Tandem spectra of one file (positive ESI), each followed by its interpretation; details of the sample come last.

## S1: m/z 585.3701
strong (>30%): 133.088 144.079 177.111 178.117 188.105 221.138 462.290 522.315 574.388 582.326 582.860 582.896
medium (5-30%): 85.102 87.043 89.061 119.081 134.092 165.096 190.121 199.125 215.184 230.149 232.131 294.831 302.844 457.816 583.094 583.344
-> By mass alone: 89.061 C4H9O2+, 85.102 C6H13+. Often a marker: 89.061 (polyethylene glycol unit); isomers are possible. No formula scored well. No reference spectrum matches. Elutes at 6.8 min.

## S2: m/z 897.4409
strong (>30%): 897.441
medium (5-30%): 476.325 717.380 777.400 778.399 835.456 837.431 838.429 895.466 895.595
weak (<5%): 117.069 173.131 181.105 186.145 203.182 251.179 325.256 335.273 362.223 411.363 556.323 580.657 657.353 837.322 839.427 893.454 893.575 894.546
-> Ion formula probably C43H70NaO18+. A better scan would help confirm this. Elutes at 6.8 min.

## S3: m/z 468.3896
strong (>30%): 89.060 451.363 [C24H51O7+ (NH3 lost)] 452.365 468.390 [precursor]
medium (5-30%): 99.117 [C7H15+] 119.085 [C9H11+] 133.086 177.114 213.219 283.179 407.242 408.250
weak (<5%): 78.055 85.103 121.103 169.201 191.179 203.084 205.194 221.144 240.150 257.253 284.171 [C11H26NO7+] 301.274 325.295 377.278 453.385 466.280
-> Ion formula probably C24H54NO7+. A better scan would help confirm this. Elutes at 6.7 min.

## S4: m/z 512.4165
strong (>30%): 89.060 [C4H9O2+] 133.088 495.389 [C26H55O8+ (NH3 lost)] 512.416 [precursor]
medium (5-30%): 85.102 [C6H13+] 134.089 169.196 [C12H25+] 177.112 257.251 301.274 327.203 [C14H31O8+] 496.398
weak (<5%): 99.117 [C7H15+] 113.132 [C8H17+] 135.104 142.026 175.099 213.225 221.135 239.145 265.168 302.275 329.208 335.192 407.338 408.338 495.319 497.401
-> [M+NH4]+ of C26H54O8; a weak lead is Dodecylheptaglycol, CCCCCCCCCCCCOCCOCCOCCOCCOCCOCCOCCO or something close to it. Likely class: Organooxygen compounds. Elutes at 6.7 min.
Possible structures for C26H54O8 [M+NH4]+ (probability): Dodecylheptaglycol, CCCCCCCCCCCCOCCOCCOCCOCCOCCOCCOCCO (0.68); none of these (0.32)

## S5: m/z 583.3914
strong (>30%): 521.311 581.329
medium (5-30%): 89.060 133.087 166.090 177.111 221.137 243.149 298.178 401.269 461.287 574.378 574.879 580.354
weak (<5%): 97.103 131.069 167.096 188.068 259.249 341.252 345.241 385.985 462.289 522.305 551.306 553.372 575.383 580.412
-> By mass alone: 89.060 C4H9O2+. No formula scored well. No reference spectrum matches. Elutes at 6.8 min.

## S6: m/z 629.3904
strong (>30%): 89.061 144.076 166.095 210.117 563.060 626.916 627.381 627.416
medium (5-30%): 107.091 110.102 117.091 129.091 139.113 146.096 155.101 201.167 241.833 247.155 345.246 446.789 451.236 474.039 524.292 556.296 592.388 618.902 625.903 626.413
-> By mass alone: 146.096 C10H12N+, 144.076 C5H10N3O2+. No formula scored well. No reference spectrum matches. Elutes at 6.7 min.

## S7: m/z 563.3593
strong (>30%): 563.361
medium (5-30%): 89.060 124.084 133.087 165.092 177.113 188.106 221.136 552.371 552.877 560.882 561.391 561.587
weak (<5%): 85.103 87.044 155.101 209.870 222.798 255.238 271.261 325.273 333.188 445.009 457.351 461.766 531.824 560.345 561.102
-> By mass alone: 165.092 C10H13O2+, 89.060 C4H9O2+, 87.044 C4H7O2+. Often a marker: 89.060 (polyethylene glycol unit); isomers are possible. No formula scored well. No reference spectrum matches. Elutes at 6.8 min.

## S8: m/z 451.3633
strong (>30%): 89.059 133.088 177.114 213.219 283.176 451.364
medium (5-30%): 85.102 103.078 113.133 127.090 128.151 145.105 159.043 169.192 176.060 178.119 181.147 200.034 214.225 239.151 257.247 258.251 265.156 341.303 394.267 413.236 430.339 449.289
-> Ion C24H51O7+, likely [M+H]+ of C24H50O7; structure open. Elutes at 6.7 min.

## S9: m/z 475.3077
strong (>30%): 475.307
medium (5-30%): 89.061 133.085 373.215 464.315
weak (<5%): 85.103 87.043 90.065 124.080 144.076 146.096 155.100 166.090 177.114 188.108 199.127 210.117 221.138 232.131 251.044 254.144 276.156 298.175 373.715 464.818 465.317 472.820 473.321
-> By mass alone: 144.076 C5H10N3O2+, 89.061 C4H9O2+, 87.043 C4H7O2+. Often a marker: 89.061 (polyethylene glycol unit); isomers are possible. No formula scored well. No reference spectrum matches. Elutes at 6.8 min.

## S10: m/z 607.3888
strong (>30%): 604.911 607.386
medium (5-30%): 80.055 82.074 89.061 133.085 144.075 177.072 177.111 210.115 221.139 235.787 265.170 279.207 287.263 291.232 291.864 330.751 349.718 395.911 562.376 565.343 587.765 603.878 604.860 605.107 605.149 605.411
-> Losses from the precursor: C3H6 to 565.343. By mass alone: 89.061 C4H9O2+. Often a marker: 89.061 (polyethylene glycol unit); isomers are possible. No formula scored well. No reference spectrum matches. Elutes at 6.8 min.

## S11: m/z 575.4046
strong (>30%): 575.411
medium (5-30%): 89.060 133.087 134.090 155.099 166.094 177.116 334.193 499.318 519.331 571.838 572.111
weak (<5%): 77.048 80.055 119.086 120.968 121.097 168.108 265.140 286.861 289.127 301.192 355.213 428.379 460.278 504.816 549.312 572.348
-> By mass alone: 121.097 C4H13N2O2+, 119.086 C9H11+, 89.060 C4H9O2+. Often a marker: 89.060 (polyethylene glycol unit); isomers are possible. No formula scored well. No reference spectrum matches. Elutes at 6.8 min.

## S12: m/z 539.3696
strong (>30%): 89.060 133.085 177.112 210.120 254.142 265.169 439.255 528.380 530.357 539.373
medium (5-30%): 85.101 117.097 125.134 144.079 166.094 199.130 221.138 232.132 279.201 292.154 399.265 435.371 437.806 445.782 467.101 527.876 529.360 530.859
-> By mass alone: 89.060 C4H9O2+, 85.101 C6H13+. Often a marker: 89.060 (polyethylene glycol unit); isomers are possible. No formula scored well. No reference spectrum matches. Elutes at 6.8 min.

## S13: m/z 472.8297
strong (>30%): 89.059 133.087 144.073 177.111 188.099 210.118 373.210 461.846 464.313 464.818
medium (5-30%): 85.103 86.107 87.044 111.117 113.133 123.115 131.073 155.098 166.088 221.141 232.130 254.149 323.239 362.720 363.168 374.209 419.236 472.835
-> By mass alone: 113.133 C8H17+, 111.117 C8H15+, 89.059 C4H9O2+, 87.044 C4H7O2+. Often a marker: 89.059 (polyethylene glycol unit); isomers are possible. No formula scored well. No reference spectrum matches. Elutes at 6.8 min.

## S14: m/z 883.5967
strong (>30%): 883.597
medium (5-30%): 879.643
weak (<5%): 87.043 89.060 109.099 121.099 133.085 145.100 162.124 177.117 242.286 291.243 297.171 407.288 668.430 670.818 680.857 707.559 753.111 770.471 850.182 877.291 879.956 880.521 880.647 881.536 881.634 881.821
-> Ion formula probably C43H88NaO16+. Another ion of the same compound would help confirm this. Elutes at 6.8 min.

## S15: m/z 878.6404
strong (>30%): 89.060 [C4H9O2+] 133.086 878.640 [precursor]
medium (5-30%): 85.100 [C6H13+] 113.129 131.081 177.108 227.235 271.264 [C17H35O2+] 861.598 862.607 [C42H88NO16+ (CH4 lost)]
weak (<5%): 90.065 113.141 134.085 157.090 175.107 178.117 184.221 217.813 340.199 [C14H30NO8+] 400.200 [C19H30NO8+] 475.305 [C28H43O6+] 546.849 756.415 816.444 821.498 838.137 854.445
-> Ion formula probably C43H92NO16+. Elutes at 6.8 min.
Possible structures for C43H88O16 [M+NH4]+ (probability): CCCCCCCCCCCCCOCCOCCOCCOCCOCCOCCOCCOCCOCCOCCOCCOCCOCCOCCOCCO (0.21); CC(C)CCCCCCCCCCOCCOCCOCCOCCOCCOCCOCCOCCOCCOCCOCCOCCOCCOCCOCCO (0.05); none of these (0.74)

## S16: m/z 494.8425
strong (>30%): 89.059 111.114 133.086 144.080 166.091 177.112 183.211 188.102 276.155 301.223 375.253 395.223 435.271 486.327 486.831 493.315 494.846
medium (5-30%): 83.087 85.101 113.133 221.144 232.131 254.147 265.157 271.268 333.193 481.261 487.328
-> By mass alone: 113.133 C8H17+, 89.059 C4H9O2+, 85.101 C6H13+. Often a marker: 89.059 (polyethylene glycol unit); isomers are possible. No formula scored well. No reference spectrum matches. Elutes at 6.8 min.

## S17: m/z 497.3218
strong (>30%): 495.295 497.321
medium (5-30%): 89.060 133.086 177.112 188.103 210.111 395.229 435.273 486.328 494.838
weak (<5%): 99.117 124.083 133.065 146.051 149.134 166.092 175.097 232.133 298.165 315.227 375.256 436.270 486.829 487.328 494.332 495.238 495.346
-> By mass alone: 99.117 C7H15+, 89.060 C4H9O2+. Often a marker: 89.060 (polyethylene glycol unit); isomers are possible. No formula scored well. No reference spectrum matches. Elutes at 6.8 min.

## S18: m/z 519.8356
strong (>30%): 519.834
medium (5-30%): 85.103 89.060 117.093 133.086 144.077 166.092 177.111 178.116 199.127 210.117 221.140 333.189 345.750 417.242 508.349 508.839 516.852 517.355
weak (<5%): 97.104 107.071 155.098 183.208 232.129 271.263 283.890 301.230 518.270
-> By mass alone: 144.077 C5H10N3O2+, 89.060 C4H9O2+. Often a marker: 89.060 (polyethylene glycol unit); isomers are possible. No formula scored well. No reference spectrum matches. Elutes at 6.8 min.

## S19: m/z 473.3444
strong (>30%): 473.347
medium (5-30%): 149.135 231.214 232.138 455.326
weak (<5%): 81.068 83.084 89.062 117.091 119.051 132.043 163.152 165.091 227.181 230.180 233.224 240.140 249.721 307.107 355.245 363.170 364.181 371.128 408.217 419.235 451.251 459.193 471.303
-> Ion formula probably C24H50NaO7+. Another ion of the same compound would help confirm this. Elutes at 6.7 min.

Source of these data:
Sample origin: Homo sapiens
Instrument: maXis
Study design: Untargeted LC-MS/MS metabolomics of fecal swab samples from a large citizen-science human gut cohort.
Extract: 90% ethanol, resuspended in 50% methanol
Material: feces
Clinical group: unhealthy (not otherwise specified)
Project: AmericanGut3K dataset
